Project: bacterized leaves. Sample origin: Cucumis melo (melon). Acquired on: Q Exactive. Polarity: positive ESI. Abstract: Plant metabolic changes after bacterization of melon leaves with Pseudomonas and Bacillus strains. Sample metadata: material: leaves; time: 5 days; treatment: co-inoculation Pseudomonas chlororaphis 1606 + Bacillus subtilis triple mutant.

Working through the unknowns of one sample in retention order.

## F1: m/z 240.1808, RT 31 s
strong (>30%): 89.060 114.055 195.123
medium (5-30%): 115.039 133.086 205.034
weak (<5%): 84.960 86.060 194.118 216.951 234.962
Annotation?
Tentative composition C10H26NO5+. This spectrum alone may not be enough to confirm it. (p = 0.81).
Peak assignments: 195.123: C8H19O5+ loss of C2H7N | 115.039: C5H7O3+ loss of C5H19NO2 | 89.060: C4H9O2+ loss of C6H17NO3

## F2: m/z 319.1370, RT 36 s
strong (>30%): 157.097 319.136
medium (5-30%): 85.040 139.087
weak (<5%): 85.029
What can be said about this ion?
Low-mass fragments fit 157.097 C7H13N2O2+, 139.087 C7H11N2O+, 85.040 C3H5N2O+.

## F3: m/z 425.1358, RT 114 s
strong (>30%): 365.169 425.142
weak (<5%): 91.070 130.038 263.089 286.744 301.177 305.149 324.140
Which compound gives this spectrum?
Formula candidates: C17H26N2NaO7S+, score 0.16.
